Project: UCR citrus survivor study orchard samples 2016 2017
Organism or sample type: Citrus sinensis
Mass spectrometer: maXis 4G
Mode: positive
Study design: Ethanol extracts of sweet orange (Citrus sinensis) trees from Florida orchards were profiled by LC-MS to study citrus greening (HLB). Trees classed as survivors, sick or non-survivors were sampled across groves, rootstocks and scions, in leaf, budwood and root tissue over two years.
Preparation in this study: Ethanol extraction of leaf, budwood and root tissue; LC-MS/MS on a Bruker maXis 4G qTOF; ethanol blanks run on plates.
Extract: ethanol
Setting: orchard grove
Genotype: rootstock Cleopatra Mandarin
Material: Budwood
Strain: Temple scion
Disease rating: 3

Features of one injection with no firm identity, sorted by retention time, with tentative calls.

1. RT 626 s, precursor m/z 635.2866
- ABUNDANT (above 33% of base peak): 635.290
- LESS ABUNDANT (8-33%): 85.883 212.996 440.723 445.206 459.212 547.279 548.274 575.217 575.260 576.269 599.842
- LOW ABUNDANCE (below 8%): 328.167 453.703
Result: Ion formula C37H39N4O6+; adduct and structure open. This scan alone may not settle the call.

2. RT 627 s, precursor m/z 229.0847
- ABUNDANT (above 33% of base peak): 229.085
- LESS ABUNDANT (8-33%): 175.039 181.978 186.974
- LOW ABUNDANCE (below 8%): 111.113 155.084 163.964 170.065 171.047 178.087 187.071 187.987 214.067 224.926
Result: Ion formula C14H13O3+; adduct and structure open. This scan alone may not settle the call.

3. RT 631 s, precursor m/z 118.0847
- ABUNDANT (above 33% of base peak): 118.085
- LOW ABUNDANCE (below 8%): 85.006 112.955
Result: Reads as inorganic or metal-containing ion. This scan alone may not settle the call.

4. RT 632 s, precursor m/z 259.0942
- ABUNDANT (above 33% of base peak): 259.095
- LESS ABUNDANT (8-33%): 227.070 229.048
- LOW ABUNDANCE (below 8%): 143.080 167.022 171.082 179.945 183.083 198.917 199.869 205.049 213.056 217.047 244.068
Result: Ion formula C15H15O4+; adduct and structure open. This scan alone may not settle the call.

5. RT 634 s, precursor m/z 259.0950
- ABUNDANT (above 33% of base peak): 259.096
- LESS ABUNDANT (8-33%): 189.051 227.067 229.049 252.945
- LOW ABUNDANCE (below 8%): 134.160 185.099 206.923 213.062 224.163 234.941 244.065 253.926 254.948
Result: Ion formula C15H15O4+; adduct and structure open. This scan alone may not settle the call.

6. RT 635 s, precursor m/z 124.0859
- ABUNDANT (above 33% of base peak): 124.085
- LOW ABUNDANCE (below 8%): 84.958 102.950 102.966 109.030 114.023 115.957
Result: Best ion formula, uncertain: C6H10N3+. This scan alone may not settle the call.

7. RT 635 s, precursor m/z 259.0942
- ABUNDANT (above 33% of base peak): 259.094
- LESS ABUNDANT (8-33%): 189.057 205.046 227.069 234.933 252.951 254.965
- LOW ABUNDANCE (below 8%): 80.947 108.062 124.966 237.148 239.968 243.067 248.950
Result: Ion formula C15H15O4+; adduct and structure open. This scan alone may not settle the call.

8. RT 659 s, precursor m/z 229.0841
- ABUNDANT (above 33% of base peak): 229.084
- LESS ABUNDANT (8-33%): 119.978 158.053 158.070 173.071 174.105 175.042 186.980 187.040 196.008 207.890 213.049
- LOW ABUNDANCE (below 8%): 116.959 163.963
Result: Ion formula C14H13O3+; adduct and structure open. This scan alone may not settle the call. Much of the strong signal is not assigned to this ion.

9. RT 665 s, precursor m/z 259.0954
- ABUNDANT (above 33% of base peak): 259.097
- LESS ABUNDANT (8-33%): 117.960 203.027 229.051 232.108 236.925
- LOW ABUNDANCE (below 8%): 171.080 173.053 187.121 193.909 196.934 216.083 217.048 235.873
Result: Ion formula C15H15O4+; adduct and structure open. This scan alone may not settle the call.

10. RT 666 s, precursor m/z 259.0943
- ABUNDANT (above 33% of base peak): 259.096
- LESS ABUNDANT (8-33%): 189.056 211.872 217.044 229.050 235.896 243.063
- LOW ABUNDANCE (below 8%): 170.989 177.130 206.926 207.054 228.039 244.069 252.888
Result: Ion formula C15H15O4+; adduct and structure open. This scan alone may not settle the call.

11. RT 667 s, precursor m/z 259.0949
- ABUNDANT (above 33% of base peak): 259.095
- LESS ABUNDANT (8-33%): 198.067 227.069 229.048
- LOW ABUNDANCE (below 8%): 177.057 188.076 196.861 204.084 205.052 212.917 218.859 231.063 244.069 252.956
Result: Best ion formula, uncertain: C15H15O4+.

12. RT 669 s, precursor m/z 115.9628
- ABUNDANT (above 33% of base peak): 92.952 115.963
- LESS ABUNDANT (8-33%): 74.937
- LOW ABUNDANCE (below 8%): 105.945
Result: Reads as inorganic or metal-containing ion. This scan alone may not settle the call.

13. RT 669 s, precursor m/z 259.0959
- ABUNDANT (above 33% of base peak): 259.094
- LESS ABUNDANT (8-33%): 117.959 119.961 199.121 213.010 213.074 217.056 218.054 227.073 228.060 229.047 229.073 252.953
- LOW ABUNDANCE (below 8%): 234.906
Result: Ion formula C15H15O4+; adduct and structure open. This scan alone may not settle the call.

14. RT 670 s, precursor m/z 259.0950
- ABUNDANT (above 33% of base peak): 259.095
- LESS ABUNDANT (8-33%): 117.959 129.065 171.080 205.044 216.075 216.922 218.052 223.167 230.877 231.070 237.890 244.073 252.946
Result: Ion formula C15H15O4+; adduct and structure open. This scan alone may not settle the call.

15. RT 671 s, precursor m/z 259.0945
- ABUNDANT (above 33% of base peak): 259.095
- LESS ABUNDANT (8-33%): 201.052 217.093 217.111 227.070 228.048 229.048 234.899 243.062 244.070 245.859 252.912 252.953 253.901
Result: Ion formula C15H15O4+; adduct and structure open. This scan alone may not settle the call. Much of the strong signal is not assigned to this ion.
